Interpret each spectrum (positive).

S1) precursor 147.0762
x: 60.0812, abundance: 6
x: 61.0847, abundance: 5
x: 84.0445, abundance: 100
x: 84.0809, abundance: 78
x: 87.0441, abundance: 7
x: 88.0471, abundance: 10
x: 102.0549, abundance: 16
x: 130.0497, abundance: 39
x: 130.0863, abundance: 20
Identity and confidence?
Losses from the precursor: NH3 to 130.0497. Fragment formulas: 130.0497 C5H8NO3+, 102.0549 C4H8NO2+, 84.0445 C4H6NO+. Likely Glutamine, NC(=O)CCC(N)C(=O)O (C5H10N2O3, [M+H]+). Class: Carboxylic acids and derivatives. Estimated probability 0.87. The spectrum may be mixed. Elutes at 1.0 min. Collision energy 30.
Candidates for C5H10N2O3 [M+H]+, with the chance of each: Glutamine, NC(=O)CCC(N)C(=O)O: 0.87; not listed: 0.13

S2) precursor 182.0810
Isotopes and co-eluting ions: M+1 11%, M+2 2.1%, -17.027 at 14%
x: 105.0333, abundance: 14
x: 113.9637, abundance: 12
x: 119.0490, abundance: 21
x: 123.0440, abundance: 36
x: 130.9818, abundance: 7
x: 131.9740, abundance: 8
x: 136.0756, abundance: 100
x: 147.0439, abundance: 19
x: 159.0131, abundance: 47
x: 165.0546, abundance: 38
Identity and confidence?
Losses from the precursor: NH3 to 165.0546, H2O + NH3 to 147.0439, CH2O2 to 136.0756. Peaks explained: 165.0546 C9H9O3+, 136.0756 C8H10NO+. Likely Tyrosine, NC(Cc1ccc(O)cc1)C(=O)O (C9H11NO3, [M+H]+). Class: Carboxylic acids and derivatives. Estimated probability 0.86. Elutes at 1.1 min. Collision energy 30.
Candidates for C9H11NO3 [M+H]+, with the chance of each: Tyrosine, NC(Cc1ccc(O)cc1)C(=O)O: 0.86; not listed: 0.14

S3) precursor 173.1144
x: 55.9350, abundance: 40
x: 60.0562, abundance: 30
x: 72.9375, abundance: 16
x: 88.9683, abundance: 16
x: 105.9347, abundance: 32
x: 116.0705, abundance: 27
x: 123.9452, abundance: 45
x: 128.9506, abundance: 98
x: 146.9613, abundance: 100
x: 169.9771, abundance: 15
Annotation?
By mass alone: 116.0705 C5H10NO2+. The spectrum may be mixed. Elutes at 1.1 min. Collision energy 30.

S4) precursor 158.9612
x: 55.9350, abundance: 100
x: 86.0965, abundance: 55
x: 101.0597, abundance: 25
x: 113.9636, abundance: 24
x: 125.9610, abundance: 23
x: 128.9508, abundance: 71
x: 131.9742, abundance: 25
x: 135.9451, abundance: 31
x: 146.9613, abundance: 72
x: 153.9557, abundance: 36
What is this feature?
Reads as inorganic or metal-containing ion. Estimated probability 0.80. The spectrum may be mixed. Elutes at 1.1 min. Collision energy 30.

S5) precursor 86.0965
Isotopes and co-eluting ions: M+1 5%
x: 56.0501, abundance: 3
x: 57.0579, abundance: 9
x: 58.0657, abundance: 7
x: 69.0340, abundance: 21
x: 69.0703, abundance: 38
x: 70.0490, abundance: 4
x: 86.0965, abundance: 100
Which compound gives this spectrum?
Losses from the precursor: NH3 to 69.0703, C2H4 to 58.0657. Peaks explained: 69.0703 C5H9+, 58.0657 C3H8N+, 56.0501 C3H6N+. Ion C5H12N+, likely [M+H]+ of C5H11N; structure open. Estimated probability 0.79. Elutes at 1.2 min. Collision energy 30.

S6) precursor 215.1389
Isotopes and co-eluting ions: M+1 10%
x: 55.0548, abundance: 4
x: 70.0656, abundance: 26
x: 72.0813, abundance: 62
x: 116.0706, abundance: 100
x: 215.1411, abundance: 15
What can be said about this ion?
Main product ions: 116.0706 C5H10NO2+, 72.0813 C4H10N+. [M+H]+ of C10H18N2O3; a weak lead is Valylproline, CC(C)C(N)C(=O)N1CCCC1C(=O)O or something close to it. Class: Carboxylic acids and derivatives. Estimated probability 0.55. Elutes at 1.2 min. Collision energy 30.
Candidates for C10H18N2O3 [M+H]+, with the chance of each: Valylproline, CC(C)C(N)C(=O)N1CCCC1C(=O)O: 0.38; not listed: 0.62

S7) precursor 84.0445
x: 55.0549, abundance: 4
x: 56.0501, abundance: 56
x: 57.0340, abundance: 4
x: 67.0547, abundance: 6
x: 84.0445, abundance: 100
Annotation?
Losses from the precursor: CO to 56.0501. Ion C4H6NO+, likely [M+H]+ of C4H5NO; structure open. A better scan would help confirm this. Estimated probability 0.75. The spectrum may be mixed. Elutes at 1.2 min. Collision energy 30.

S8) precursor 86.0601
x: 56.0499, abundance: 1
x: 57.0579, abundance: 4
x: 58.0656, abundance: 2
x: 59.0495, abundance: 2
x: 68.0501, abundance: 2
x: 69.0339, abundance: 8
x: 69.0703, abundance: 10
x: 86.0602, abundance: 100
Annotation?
Losses from the precursor: NH3 to 69.0339. Main product ions: 69.0339 C4H5O+, 68.0501 C4H6N+, 59.0495 C3H7O+, 58.0656 C3H8N+, 56.0499 C3H6N+. Ion C4H8NO+, likely [M+H]+ of C4H7NO; structure open. Estimated probability 0.94. The spectrum may be mixed. Elutes at 1.2 min. Collision energy 30.
Candidates, with the chance of each: 2-Pyrrolidinone, OC1=NCCC1 as [M+H]+: 0.12; gamma-Aminobutyric acid, NCCCC(=O)O as [M+H-H2O]+: 0.04; not listed: 0.84

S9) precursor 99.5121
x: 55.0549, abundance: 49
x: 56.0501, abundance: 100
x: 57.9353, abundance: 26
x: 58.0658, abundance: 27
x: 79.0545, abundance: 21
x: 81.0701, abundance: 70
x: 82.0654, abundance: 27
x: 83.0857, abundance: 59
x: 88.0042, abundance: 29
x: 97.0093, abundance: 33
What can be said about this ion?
No annotation. The spectrum may be mixed. Elutes at 1.4 min. Collision energy 30.

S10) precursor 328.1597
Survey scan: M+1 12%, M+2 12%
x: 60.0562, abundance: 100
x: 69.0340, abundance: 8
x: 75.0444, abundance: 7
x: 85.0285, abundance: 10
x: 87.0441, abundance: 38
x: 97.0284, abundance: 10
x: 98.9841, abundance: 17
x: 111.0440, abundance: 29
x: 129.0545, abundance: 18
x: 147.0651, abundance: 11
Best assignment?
By mass alone: 111.0440 C6H7O2+, 97.0284 C5H5O2+, 87.0441 C4H7O2+, 85.0285 C4H5O2+, 75.0444 C3H7O2+, 69.0340 C4H5O+. Elutes at 1.4 min. Collision energy 30.

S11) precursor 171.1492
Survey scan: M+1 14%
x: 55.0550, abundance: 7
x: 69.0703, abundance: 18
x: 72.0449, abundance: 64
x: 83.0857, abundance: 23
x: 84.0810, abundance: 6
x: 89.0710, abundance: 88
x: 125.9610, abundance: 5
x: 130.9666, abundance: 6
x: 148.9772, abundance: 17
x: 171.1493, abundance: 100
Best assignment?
Peaks explained: 89.0710 C3H9N2O+, 83.0857 C6H11+, 72.0449 C3H6NO+, 69.0703 C5H9+. Ion C9H19N2O+, likely [M+H]+ of C9H18N2O; structure open. Estimated probability 0.88. Elutes at 1.5 min. Collision energy 30.
Candidates for C9H18N2O [M+H]+, with the chance of each: 3-Cyclohexyl-1,1-dimethylurea, CN(C)C(=O)NC1CCCCC1: 0.27; not listed: 0.73

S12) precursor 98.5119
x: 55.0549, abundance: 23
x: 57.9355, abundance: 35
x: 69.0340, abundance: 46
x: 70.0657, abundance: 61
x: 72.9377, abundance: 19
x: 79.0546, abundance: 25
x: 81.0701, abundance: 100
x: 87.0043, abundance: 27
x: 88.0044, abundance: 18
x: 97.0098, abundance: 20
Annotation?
Unknown. Elutes at 1.5 min. Collision energy 30.

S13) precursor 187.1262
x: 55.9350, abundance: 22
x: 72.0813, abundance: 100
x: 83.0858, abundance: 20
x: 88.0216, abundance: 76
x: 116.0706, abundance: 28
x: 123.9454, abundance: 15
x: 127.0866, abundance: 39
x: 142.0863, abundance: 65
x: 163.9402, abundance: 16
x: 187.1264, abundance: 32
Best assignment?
Fragment formulas: 88.0216 C3H6NS+, 83.0858 C6H11+, 72.0813 C4H10N+. Ion C9H19N2S+, likely [M+H]+ of C9H18N2S; structure open. The spectrum may be mixed. Elutes at 1.5 min. Collision energy 30.

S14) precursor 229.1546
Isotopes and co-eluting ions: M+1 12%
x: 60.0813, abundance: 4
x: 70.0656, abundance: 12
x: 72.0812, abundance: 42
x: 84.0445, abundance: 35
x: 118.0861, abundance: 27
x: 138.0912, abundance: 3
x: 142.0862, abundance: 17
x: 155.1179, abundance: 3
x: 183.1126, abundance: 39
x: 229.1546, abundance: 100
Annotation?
Losses from the precursor: C2H6O to 183.1126. Peaks explained: 183.1126 C9H15N2O2+, 72.0812 C4H10N+. The ion is C11H21N2O3+. Estimated probability 0.97. Elutes at 1.5 min. Collision energy 30.
Candidates for C11H20N2O3 [M]+, with the chance of each: Tmap, CC(C(=O)N1CCCC1C(=O)[O-])[N+](C)(C)C: 0.54; not listed: 0.46

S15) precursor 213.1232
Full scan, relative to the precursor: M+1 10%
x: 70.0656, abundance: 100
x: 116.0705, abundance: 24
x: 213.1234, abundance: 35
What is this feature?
[M+H]+ of C10H16N2O3; a weak lead is Pro-Pro, O=C(O)C1CCCN1C(=O)C1CCCN1 or something close to it. Estimated probability 0.61. Elutes at 1.6 min. Collision energy 30.
Candidates for C10H16N2O3 [M+H]+, with the chance of each: Pro-Pro, O=C(O)C1CCCN1C(=O)C1CCCN1: 0.61; not listed: 0.39

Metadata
MS platform: Thermo Scientific Q Exactive Plus
